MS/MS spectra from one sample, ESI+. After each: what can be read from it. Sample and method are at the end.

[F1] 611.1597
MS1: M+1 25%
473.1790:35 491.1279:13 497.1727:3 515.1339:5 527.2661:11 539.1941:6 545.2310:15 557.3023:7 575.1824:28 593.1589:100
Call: Ion formula probably C27H31O16+. This scan alone may not settle the call. Much of the strong signal is not assigned to this ion. It comes off at 35.1 min. CE 35.

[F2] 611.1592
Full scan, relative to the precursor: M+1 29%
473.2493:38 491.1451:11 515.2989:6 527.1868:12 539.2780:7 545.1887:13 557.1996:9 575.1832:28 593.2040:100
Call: Ion formula probably C27H31O16+. This scan alone may not settle the call. Much of the strong signal is not assigned to this ion. It comes off at 35.1 min. CE 35.

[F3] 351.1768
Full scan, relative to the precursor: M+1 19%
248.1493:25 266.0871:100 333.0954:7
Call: Ranked ion formulas (unconfirmed): C15H31N2O3S2+ (73% of fragment height). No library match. It comes off at 35.1 min. CE 35.

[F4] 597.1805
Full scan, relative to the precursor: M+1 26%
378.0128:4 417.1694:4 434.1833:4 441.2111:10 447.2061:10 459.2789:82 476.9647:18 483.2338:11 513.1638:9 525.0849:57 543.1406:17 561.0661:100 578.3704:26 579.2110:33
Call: Ion formula probably C27H33O15+. This scan alone may not settle the call. Much of the strong signal is not assigned to this ion. It comes off at 35.1 min. CE 35.

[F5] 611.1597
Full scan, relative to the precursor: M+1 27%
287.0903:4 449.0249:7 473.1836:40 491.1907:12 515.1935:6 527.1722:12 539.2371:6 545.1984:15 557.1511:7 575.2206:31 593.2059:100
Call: Ion formula probably C27H31O16+. This scan alone may not settle the call. Much of the strong signal is not assigned to this ion. It comes off at 35.1 min. CE 35.

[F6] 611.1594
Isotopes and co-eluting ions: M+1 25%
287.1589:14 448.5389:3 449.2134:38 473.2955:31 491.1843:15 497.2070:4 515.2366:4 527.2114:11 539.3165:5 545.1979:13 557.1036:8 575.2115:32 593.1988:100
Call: Ion formula probably C27H31O16+. This scan alone may not settle the call. Much of the strong signal is not assigned to this ion. It comes off at 35.2 min. CE 35.

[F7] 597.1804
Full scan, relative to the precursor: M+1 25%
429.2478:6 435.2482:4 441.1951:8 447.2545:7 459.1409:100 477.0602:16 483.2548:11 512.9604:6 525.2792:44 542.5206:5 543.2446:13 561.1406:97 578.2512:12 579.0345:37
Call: Ion formula probably C27H33O15+. This scan alone may not settle the call. Much of the strong signal is not assigned to this ion. It comes off at 35.2 min. CE 35.

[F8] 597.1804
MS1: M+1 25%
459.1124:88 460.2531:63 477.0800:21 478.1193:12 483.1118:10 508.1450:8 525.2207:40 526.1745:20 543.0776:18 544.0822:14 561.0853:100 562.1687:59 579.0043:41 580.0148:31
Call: Ion formula probably C27H33O15+. This scan alone may not settle the call. Much of the strong signal is not assigned to this ion. It comes off at 35.2 min. CE 35.

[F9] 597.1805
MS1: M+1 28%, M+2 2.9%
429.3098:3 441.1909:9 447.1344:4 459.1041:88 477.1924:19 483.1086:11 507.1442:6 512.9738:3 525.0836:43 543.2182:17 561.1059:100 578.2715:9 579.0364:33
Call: Ion formula probably C27H33O15+. This scan alone may not settle the call. Much of the strong signal is not assigned to this ion. It comes off at 35.2 min. CE 35.

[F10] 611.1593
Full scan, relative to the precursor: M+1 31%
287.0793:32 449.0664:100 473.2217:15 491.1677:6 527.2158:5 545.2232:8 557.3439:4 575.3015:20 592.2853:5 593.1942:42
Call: Ion formula probably C27H31O16+. This scan alone may not settle the call. Much of the strong signal is not assigned to this ion. It comes off at 35.2 min. CE 35.

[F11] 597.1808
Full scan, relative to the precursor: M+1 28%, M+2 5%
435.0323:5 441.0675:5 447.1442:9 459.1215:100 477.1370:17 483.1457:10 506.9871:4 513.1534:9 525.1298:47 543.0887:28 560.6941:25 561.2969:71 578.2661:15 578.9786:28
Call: Ion formula probably C27H33O15+. This scan alone may not settle the call. Much of the strong signal is not assigned to this ion. It comes off at 35.3 min. CE 35.

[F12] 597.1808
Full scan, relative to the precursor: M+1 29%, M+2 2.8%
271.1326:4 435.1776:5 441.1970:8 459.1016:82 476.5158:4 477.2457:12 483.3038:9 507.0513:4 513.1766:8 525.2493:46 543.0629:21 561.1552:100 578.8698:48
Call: Ion formula probably C27H33O15+. This scan alone may not settle the call. Much of the strong signal is not assigned to this ion. It comes off at 35.3 min. CE 35.

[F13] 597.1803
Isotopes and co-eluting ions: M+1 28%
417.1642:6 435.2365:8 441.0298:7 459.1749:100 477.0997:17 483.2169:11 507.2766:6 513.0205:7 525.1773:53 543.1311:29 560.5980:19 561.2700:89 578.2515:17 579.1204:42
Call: Ion formula C27H33O15+; adduct and structure open. This scan alone may not settle the call. It comes off at 35.3 min. CE 35.

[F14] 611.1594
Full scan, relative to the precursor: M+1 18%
287.0624:32 449.0861:100[C24H17O9+] 473.1910:4 527.2925:4 575.2100:4 592.3247:3 593.2941:15
Call: Ion formula probably C27H31O16+. This scan alone may not settle the call. It comes off at 35.3 min. CE 35.

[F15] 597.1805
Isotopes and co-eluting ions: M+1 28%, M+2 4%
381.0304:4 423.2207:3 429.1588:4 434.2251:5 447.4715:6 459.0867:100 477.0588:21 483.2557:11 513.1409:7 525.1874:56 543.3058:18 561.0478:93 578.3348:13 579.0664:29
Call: Ion formula C27H33O15+; adduct and structure open. This scan alone may not settle the call. Much of the strong signal is not assigned to this ion. It comes off at 35.3 min. CE 35.

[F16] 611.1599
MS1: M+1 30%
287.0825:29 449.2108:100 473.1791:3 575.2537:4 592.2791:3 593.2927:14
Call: Ion formula probably C27H31O16+. This scan alone may not settle the call. Much of the strong signal is not assigned to this ion. It comes off at 35.4 min. CE 35.

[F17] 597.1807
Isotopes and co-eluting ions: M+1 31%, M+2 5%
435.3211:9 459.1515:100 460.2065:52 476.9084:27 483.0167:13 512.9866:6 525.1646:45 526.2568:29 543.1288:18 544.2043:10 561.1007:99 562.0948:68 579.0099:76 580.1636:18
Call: Ion formula C27H33O15+; adduct and structure open. This scan alone may not settle the call. Much of the strong signal is not assigned to this ion. It comes off at 35.4 min. CE 35.

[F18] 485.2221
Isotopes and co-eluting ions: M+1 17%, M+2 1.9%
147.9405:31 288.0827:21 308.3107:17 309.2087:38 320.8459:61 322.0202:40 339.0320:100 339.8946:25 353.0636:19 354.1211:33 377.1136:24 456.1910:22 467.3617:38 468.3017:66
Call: Formula: undetermined. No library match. It comes off at 35.4 min. CE 35.

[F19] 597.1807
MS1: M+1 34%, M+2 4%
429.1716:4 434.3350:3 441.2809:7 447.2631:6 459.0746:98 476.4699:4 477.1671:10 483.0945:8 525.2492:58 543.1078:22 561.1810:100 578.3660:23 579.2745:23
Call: Ion formula probably C27H33O15+. It comes off at 35.4 min. CE 35.

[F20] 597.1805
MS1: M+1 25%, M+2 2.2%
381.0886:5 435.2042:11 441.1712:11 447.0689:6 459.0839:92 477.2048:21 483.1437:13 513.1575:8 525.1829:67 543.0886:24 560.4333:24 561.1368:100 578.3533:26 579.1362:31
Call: Ion formula C27H33O15+; adduct and structure open. This scan alone may not settle the call. Much of the strong signal is not assigned to this ion. It comes off at 35.5 min. CE 35.

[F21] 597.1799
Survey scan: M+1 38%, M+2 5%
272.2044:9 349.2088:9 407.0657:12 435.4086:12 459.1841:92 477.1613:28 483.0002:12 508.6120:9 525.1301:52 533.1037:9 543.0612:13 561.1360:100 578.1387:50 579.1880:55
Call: Ion formula C27H33O15+; adduct and structure open. This scan alone may not settle the call. Much of the strong signal is not assigned to this ion. It comes off at 35.5 min. CE 35.

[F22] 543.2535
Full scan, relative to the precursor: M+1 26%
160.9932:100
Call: Ranked ion formulas (unconfirmed): C25H39N2O11+ (50% of fragment height). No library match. It comes off at 35.7 min. CE 35.

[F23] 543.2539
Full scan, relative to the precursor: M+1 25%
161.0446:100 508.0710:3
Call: Ranked ion formulas (unconfirmed): C25H39N2O11+ (63% of fragment height). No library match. It comes off at 35.7 min. CE 35.

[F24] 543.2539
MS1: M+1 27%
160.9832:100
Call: Ranked ion formulas (unconfirmed): C25H39N2O11+ (72% of fragment height). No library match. It comes off at 35.8 min. CE 35.

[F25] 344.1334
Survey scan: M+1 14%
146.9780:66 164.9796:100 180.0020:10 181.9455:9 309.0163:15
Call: Ion formula C15H22NO8+; adduct and structure open. This scan alone may not settle the call. Much of the strong signal is not assigned to this ion. It comes off at 35.8 min. CE 35.

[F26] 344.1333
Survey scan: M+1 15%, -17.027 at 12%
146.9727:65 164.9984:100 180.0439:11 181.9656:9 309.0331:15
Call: Ion formula C15H22NO8+; adduct and structure open. This scan alone may not settle the call. Much of the strong signal is not assigned to this ion. It comes off at 35.9 min. CE 35.

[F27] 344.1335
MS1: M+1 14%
146.9746:71 164.9673:100[C3HO8+] 180.0062:13 181.9248:10 308.8703:19
Call: Ion C15H22NO8+, likely [M+NH4]+ of C15H18O8; structure open. This scan alone may not settle the call. It comes off at 35.9 min. CE 35.
Candidates for C15H18O8 [M+NH4]+, with the chance of each: O=C(O)C=Cc1ccc(OC2OC(CO)C(O)C(O)C2O)cc1, p=24%; Coumaroyl Hexoside, O=C(C=Cc1ccc(O)cc1)OC1OC(CO)C(O)C(O)C1O, p=7%; O=C(O)C=Cc1ccccc1OC1OC(CO)C(O)C(O)C1O, p=3%; C=C(C(=O)O)c1ccc(OC2OC(CO)C(O)C(O)C2O)cc1, p=3%; other, p=63%

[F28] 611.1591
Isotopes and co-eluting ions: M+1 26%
287.0694:27[C19H11O3+] 449.1063:100[C21H21O11+]
Call: Ion formula probably C27H31O16+. It comes off at 35.9 min. CE 35.

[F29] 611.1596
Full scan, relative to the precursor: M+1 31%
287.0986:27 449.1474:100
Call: Ion formula probably C27H31O16+. This scan alone may not settle the call. It comes off at 35.9 min. CE 35.

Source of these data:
Listed for the study as a whole: Petroselinum crispum, blank sample
Mass spectrometer: LTQ-FT (Thermo Fisher Scientific)
Sample metadata: organism: Petroselinum crispum; cultivar: Paramount; tissue: shoot; treatment: cultivation shelf grown
Project: LC-MS analysis of parsley
